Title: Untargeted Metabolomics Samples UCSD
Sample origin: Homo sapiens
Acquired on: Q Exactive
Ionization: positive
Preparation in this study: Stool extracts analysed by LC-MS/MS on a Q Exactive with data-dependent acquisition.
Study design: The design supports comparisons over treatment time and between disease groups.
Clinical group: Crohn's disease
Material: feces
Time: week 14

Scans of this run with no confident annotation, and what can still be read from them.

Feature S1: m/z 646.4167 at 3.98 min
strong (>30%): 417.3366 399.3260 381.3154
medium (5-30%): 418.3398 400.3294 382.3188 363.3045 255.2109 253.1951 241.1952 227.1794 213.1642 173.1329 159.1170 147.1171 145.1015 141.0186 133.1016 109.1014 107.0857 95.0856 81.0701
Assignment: C33H60NO11+; most likely C33H56O11 as [M+NH4]+. No structure assigned.

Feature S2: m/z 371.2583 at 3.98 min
strong (>30%): 371.2584 [C24H35O3+ (precursor)] 354.2507 353.2478 [C24H33O2+ (H2O lost)]
medium (5-30%): 335.2376 [C24H31O+ (2 H2O lost)] 311.2012 [C21H27O2+ (C3H8O lost)] 299.2010 [C20H27O2+ (C4H8O lost)] 259.1690 [C17H23O2+] 245.1536 [C16H21O2+] 211.1485 [C16H19+] 199.1487 [C15H19+] 197.1333 [C15H17+] 159.1169 [C12H15+] 157.1014 [C12H13+] 145.1015 [C11H13+] 121.1014 [C9H13+] 107.0859 [C8H11+] 105.0700 [C8H9+] 101.0600 [C5H9O2+] 95.0856 [C7H11+] 93.0699 [C7H9+] 85.0286 [C4H5O2+] 81.0700 [C6H9+]
Assignment: C24H35O3+; most likely C24H38O5 as [M+H-2H2O]+. No structure assigned. Likely class: Steroids and steroid derivatives. Estimated probability 0.85.
Chance of each structure for C24H38O5 [M+H-2H2O]+: 17% CC(CCC(=O)O)C1CCC2=C3C(O)CC4CC(O)CCC4(C)C3CC(O)C21C | 83% something else

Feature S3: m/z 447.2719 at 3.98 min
strong (>30%): 447.2719 [C24H40NaO6+ (precursor)]
medium (5-30%): 429.2629 [C24H38NaO5+ (H2O lost)] 284.1285
weak (<5%): 440.6548 430.2657 426.2645 421.3243 395.2944 293.7032 239.9008 232.2876 197.1336 [C15H17+] 197.0813 [C10H13O4+] 189.7837 121.1016 [C9H13+] 119.0857 [C9H11+] 109.1015 [C8H13+] 97.0651 [C6H9O+] 95.0856 [C7H11+] 91.8918 85.0286 [C4H5O2+] 81.0701 [C6H9+]
Assignment: Tentative composition C24H40NaO6+. Estimated probability 0.81.

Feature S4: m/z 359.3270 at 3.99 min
strong (>30%): 85.0286 [C4H5O2+]
medium (5-30%): 145.0499 60.0812 [C3H10N+]
weak (<5%): 341.2479 301.2013 283.1909 181.1590 163.1482 144.1023 103.0391 95.0857 86.0319 81.0700 72.0811
Assignment: Likely CCCCCCCCCCCC(=O)NCCC[N+](C)(C)CC(O)CO or a close isomer (C20H43N2O3, [M]+). This scan alone may not settle the call. Estimated probability 0.75.
Chance of each structure for C20H43N2O3 [M]+: 75% CCCCCCCCCCCC(=O)NCCC[N+](C)(C)CC(O)CO | 25% something else

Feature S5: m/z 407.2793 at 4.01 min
strong (>30%): 85.0286 [C4H5O2+]
medium (5-30%): 355.2638 353.2480 [C24H33O2+ (3 H2O lost)] 349.2000 165.0915 [C10H13O2+] 145.1019 [C11H13+] 135.0440 [C8H7O2+] 133.1015 [C10H13+] 116.0707 111.1171 [C8H15+] 109.0649 [C7H9O+] 107.0494 [C7H7O+] 101.0599 [C5H9O2+] 99.0806 [C6H11O+] 97.0649 [C6H9O+] 95.0858 [C7H11+] 91.0544 [C7H7+] 90.9768 83.0857 [C6H11+] 81.0700 [C6H9+] 69.0702 [C5H9+] 60.0812
Assignment: C24H39O5+; most likely C24H38O5 as [M+H]+. No structure assigned. Estimated probability 0.85.
Chance of each structure for C24H38O5 [M+H]+: 34% 3-Dehydrocholic acid, CC(CCC(=O)O)C1CCC2C3C(O)CC4CC(=O)CCC4(C)C3CC(O)C12C | 5% Alfaprostol, COC(=O)CCCC=CCC1C(O)CC(O)C1C#CC(O)CCC1CCCCC1 | 61% something else

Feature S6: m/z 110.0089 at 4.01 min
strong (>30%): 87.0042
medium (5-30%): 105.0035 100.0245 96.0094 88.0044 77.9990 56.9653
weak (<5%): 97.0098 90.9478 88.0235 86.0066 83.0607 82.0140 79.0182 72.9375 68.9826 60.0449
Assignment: Likely magnesium adduct ion: MgC3H4NO2+. Estimated probability 0.94.

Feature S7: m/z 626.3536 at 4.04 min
strong (>30%): 414.3004 [C26H40NO3+] 158.0813 [C7H12NO3+] 81.0702 [C6H9+]
medium (5-30%): 415.3037 397.3088 340.2719 339.2686 [C24H35O+] 321.2586 [C24H33+] 293.2267 [C22H29+] 238.1445 [C13H20NO3+] 201.1647 [C15H21+] 175.1483 [C13H19+] 161.1327 [C12H17+] 159.1170 [C12H15+] 149.1327 [C11H17+] 147.1173 [C11H15+] 145.1016 [C11H13+] 135.1174 [C10H15+] 133.1017 [C10H13+] 126.0222 95.0856 [C7H11+] 76.0397 [C2H6NO2+]
Assignment: Tentative composition C32H52NO11+. Likely class: Steroids and steroid derivatives. Estimated probability 0.62.
Chance of each structure for C32H51NO11 [M+H]+: 34% Glycochenodeoxycholic acid 3-glucuronide, CC(CCC(=O)NCC(=O)O)C1CCC2C3C(O)CC4CC(OC5OC(C(=O)O)C(O)C(O)C5O)CCC4(C)C3CCC12C | 4% CC(CCC(=O)NCC(=O)O)C1CCC2C3CCC4CC(OC5OC(C(=O)O)C(O)C(O)C5O)CCC4(C)C3CC(O)C12C (in silico) | 62% something else

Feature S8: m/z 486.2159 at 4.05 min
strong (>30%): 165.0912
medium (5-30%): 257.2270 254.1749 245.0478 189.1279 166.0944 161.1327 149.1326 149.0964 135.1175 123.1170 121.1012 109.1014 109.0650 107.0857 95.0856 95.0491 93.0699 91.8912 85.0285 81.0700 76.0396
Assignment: Tentative formulas, best first: C23H36NO8S+, score 0.82. Assuming C23H36NO8S+: peaks explained: 257.2270 C19H29+, 254.1749 C14H24NO3+, 245.0478 C10H13O5S+, 189.1279 C13H17O+, 165.0912 C10H13O2+, 161.1327 C12H17+, 149.1326 C11H17+, 149.0964 C10H13O+, 135.1175 C10H15+, 123.1170 C9H15+, 121.1012 C9H13+, 109.1014 C8H13+, 109.0650 C7H9O+, 107.0857 C8H11+, 95.0856 C7H11+, 95.0491 C6H7O+, 93.0699 C7H9+, 85.0285 C4H5O2+, 81.0700 C6H9+.

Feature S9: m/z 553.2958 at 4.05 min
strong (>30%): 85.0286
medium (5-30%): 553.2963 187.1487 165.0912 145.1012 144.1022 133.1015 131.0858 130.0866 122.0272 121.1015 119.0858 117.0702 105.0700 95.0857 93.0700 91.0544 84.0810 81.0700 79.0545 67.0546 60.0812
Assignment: Small ions: 145.1012 C11H13+, 144.1022 C7H14NO2+, 133.1015 C10H13+, 131.0858 C10H11+, 130.0866 C6H12NO2+, 121.1015 C9H13+, 119.0858 C9H11+, 117.0702 C9H9+, 105.0700 C8H9+, 95.0857 C7H11+, 93.0700 C7H9+, 91.0544 C7H7+, 85.0286 C4H5O2+, 84.0810 C5H10N+, 81.0700 C6H9+, 79.0545 C6H7+, 67.0546 C5H7+, 60.0812 C3H10N+. Often a marker: 85.0286 (the acylcarnitine marker); isomers are possible. Tentative formulas, best first: C28H45N2O7S+, score 0.15.

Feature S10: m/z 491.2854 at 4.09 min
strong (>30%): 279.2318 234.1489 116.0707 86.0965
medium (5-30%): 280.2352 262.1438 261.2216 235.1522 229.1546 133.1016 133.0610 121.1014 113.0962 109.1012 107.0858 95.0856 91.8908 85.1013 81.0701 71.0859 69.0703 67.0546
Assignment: Small ions: 133.1016 C10H13+, 121.1014 C9H13+, 116.0707 C5H10NO2+, 113.0962 C7H13O+, 109.1012 C8H13+, 107.0858 C8H11+, 95.0856 C7H11+, 86.0965 C5H12N+, 85.1013 C6H13+, 81.0701 C6H9+, 71.0859 C5H11+, 69.0703 C5H9+, 67.0546 C5H7+. Often a marker: 86.0965 (leucine or isoleucine immonium); isomers are possible.

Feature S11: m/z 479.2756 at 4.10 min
strong (>30%): 418.2589 [C24H36NO5+ (CH3NO2 lost)] 330.2070 [C20H28NO3+] 255.0978 [C11H15N2O5+] 123.0554 [C6H7N2O+]
medium (5-30%): 479.2734 [C25H39N2O7+ (precursor)] 462.2493 [C25H36NO7+ (NH3 lost)] 419.2631 347.2346 [C20H31N2O3+] 286.2163 [C19H28NO+] 256.1007 173.1326 [C13H17+] 147.1172 [C11H15+] 141.0666 [C6H9N2O2+] 135.1173 [C10H15+] 126.0223 109.1012 [C8H13+] 108.0446 [C6H6NO+] 95.0856 [C7H11+] 91.8919 85.0285 [C4H5O2+] 83.0857 [C6H11+] 81.0701 [C6H9+]
Assignment: Tentative composition C25H39N2O7+. This scan alone may not settle the call. Estimated probability 0.86.

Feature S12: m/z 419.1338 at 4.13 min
strong (>30%): 419.1339 [C21H23O9+ (precursor)] 389.0870 [C19H17O9+ (C2H6 lost)] 203.0441
medium (5-30%): 404.1100 [C20H20O9+•] 390.0899 371.0753 280.2351 279.2314 202.0501 201.0470 166.0780 [C13H10+•] 122.0274 121.1013 [C9H13+] 109.1013 [C8H13+] 97.1013 [C7H13+] 95.0856 [C7H11+] 93.0701 [C7H9+] 85.0285 [C4H5O2+] 83.0856 [C6H11+] 81.0701 [C6H9+] 71.0858 [C5H11+] 69.0703 [C5H9+]
Assignment: Tentative composition C21H23O9+. Likely class: Flavonoids. Estimated probability 0.66.

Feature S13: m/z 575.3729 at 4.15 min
strong (>30%): 522.3260 [C29H48NO5S+ (2 H2O + NH3 lost)] 504.3141 [C29H46NO4S+ (H9NO3 lost)] 379.2993 159.1171 [C12H15+] 145.1014 [C11H13+] 126.0222 [C2H8NO3S+]
medium (5-30%): 505.3189 253.1954 [C19H25+] 250.1101 [C16H14N2O+•] 241.1954 [C18H25+] 227.1794 [C17H23+] 213.1642 [C16H21+] 199.1484 [C15H19+] 173.1327 [C13H17+] 171.1169 [C13H15+] 147.1171 [C11H15+] 135.1171 [C10H15+] 133.1016 [C10H13+] 107.0856 [C8H11+] 97.1012 [C7H13+] 95.0856 [C7H11+] 81.0700 [C6H9+]
Assignment: [M+NH4]+ of C29H51NO7S; a weak lead is CC(CCCC(C)C1CCC2C3C(O)CC4CC(O)CCC4(C)C3CC(O)C12C)C(=O)NCCS(=O)(=O)O or something close to it. Likely class: Steroids and steroid derivatives. Estimated probability 0.52.
Chance of each structure for C29H51NO7S [M+NH4]+: 27% CC(CCCC(C)C1CCC2C3C(O)CC4CC(O)CCC4(C)C3CC(O)C12C)C(=O)NCCS(=O)(=O)O | 3% CC(CCCC(C)C1CCC2C3C(O)CC4CC(O)CC(O)C4(C)C3CCC12C)C(=O)NCCS(=O)(=O)O | 70% something else

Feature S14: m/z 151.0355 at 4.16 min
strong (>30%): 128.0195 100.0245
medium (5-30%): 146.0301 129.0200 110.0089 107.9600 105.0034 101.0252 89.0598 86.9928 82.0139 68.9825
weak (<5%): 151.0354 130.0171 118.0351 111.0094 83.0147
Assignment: Likely magnesium adduct ion: MgC5H7N2O2+. Estimated probability 0.79.

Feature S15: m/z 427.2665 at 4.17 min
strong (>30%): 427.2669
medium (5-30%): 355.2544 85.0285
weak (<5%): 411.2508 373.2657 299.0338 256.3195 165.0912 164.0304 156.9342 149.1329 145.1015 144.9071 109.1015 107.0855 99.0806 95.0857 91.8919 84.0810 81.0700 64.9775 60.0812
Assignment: Small ions: 149.1329 C11H17+, 145.1015 C11H13+, 109.1015 C8H13+, 107.0855 C8H11+, 99.0806 C6H11O+, 95.0857 C7H11+, 85.0285 C4H5O2+, 84.0810 C5H10N+, 81.0700 C6H9+, 60.0812 C3H10N+. Often a marker: 85.0285 (the acylcarnitine marker), 84.0810 (lysine or pipecolate immonium); isomers are possible.

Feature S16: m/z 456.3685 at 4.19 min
strong (>30%): 403.3211 [C26H43O3+ (2 H2O + NH3 lost)] 385.3105 [C26H41O2+ (H9NO3 lost)] 129.0913 [C7H13O2+]
medium (5-30%): 404.3236 386.3135 367.2998 [C26H39O+ (H11NO4 lost)] 349.2894 323.2727 253.1952 241.1956 [C18H25+] 239.1793 [C18H23+] 227.1793 [C17H23+] 215.1797 [C16H23+] 213.1639 [C16H21+] 187.1485 [C14H19+] 159.1172 [C12H15+] 145.1017 [C11H13+] 135.1172 [C10H15+] 111.0806 [C7H11O+] 107.0857 [C8H11+] 95.0856 [C7H11+] 83.0858 [C6H11+]
Assignment: [M+NH4]+ of C26H46O5; a weak lead is CC(O)C(O)CCC(C)C1CCC2C3C(O)CC4CC(O)CCC4(C)C3CC(O)C12C or something close to it. Likely class: Steroids and steroid derivatives. Estimated probability 0.52.
Chance of each structure for C26H46O5 [M+NH4]+: 22% CC(O)C(O)CCC(C)C1CCC2C3C(O)CC4CC(O)CCC4(C)C3CC(O)C12C | 13% CC(CCC(O)CCO)C1CCC2C3C(O)CC4CC(O)CCC4(C)C3CC(O)C12C | 65% something else

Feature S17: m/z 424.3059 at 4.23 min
strong (>30%): 353.2477 [C24H33O2+ (H9NO3 lost)]
medium (5-30%): 372.2620 371.2582 [C24H35O3+ (2 H2O + NH3 lost)] 354.2512 335.2375 [C24H31O+ (H11NO4 lost)] 211.1483 [C16H19+] 157.1013 [C12H13+] 85.0285 [C4H5O2+] 81.0701 [C6H9+]
weak (<5%): 325.2164 252.1877 245.1537 225.1640 197.1326 171.1173 159.1171 [C12H15+] 145.1013 [C11H13+] 131.0861 [C10H11+] 119.0860 105.0701 [C8H9+] 95.0856 [C7H11+] 90.9766
Assignment: C24H42NO5+; most likely C24H38O5 as [M+NH4]+. No structure assigned. Likely class: Steroids and steroid derivatives. Estimated probability 0.75.
Chance of each structure for C24H38O5 [M+NH4]+: 30% 3beta,7alpha,12alpha-Trihydroxychol-5-en-24-oic Acid, CC(CCC(=O)O)C1CCC2C3C(O)C=C4CC(O)CCC4(C)C3CC(O)C12C | 70% something else

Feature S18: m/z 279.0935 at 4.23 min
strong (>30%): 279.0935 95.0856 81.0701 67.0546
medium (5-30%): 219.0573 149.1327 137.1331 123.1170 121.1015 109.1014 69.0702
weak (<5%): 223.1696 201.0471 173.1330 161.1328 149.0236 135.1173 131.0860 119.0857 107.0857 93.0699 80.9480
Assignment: Ion formula C18H16OP+; adduct and structure open.

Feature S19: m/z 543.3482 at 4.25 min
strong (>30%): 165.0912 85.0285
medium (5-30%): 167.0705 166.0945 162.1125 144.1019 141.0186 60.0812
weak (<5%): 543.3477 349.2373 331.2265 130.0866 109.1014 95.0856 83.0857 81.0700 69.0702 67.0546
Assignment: Small ions: 162.1125 C7H16NO3+, 144.1019 C7H14NO2+, 141.0186 C6H5O4+, 85.0285 C4H5O2+, 60.0812 C3H10N+. Often a marker: 85.0285 (the acylcarnitine marker); isomers are possible.

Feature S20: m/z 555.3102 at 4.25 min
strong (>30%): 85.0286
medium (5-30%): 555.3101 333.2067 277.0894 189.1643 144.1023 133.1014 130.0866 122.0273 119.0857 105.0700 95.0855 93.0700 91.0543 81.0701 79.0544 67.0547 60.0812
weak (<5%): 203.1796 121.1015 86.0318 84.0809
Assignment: Tentative formulas, best first: C28H47N2O7S+, score 0.61. Assuming C28H47N2O7S+: fragments: 333.2067 C20H29O4+, 277.0894 C15H17O3S+, 203.1796 C15H23+, 189.1643 C14H21+, 144.1023 C7H14NO2+, 133.1014 C10H13+, 130.0866 C6H12NO2+, 122.0273 C3H8NO2S+, 121.1015 C9H13+, 119.0857 C9H11+, 105.0700 C8H9+, 95.0855 C7H11+, 93.0700 C7H9+, 91.0543 C7H7+, 85.0286 C4H5O2+, 84.0809 C5H10N+, 81.0701 C6H9+, 79.0544 C6H7+, 67.0547 C5H7+, 60.0812 C3H10N+.

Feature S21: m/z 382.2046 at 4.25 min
strong (>30%): 363.3010 201.1641 [C15H21+] 187.1485 [C14H19+] 159.1169 [C12H15+] 147.1171 [C11H15+] 145.1015 [C11H13+] 131.0859 [C10H11+] 129.0701 [C10H9+] 122.0272 [C3H8NO2S+] 121.1014 [C9H13+] 119.0858 [C9H11+] 117.0701 [C9H9+] 109.1013 [C8H13+] 107.0857 [C8H11+] 105.0700 [C8H9+] 95.0855 [C7H11+] 93.0699 [C7H9+] 91.0543 [C7H7+] 81.0700 [C6H9+] 79.0545 [C6H7+] 72.0811 [C4H10N+] 67.0546 [C5H7+]
Assignment: C20H32NO4S+; most likely C20H31NO4S as [M+H]+. No structure assigned. Estimated probability 0.75.

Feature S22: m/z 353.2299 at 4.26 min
strong (>30%): 353.2297 [C18H34NaO5+ (precursor)] 213.1639 [C16H21+] 159.1169 [C12H15+] 95.0856 [C7H11+] 85.0285 [C4H5O2+]
medium (5-30%): 254.2028 245.1536 227.1798 [C17H23+] 199.1487 [C15H19+] 185.1328 [C14H17+] 161.1325 [C12H17+] 157.1014 [C12H13+] 147.1171 [C11H15+] 145.1014 [C11H13+] 135.1171 [C10H15+] 133.1015 [C10H13+] 119.0858 [C9H11+] 109.1013 [C8H13+] 107.0856 [C8H11+] 105.0700 [C8H9+] 93.0700 [C7H9+] 81.0700 [C6H9+]
Assignment: Tentative composition C18H34NaO5+. This scan alone may not settle the call. Estimated probability 0.74.
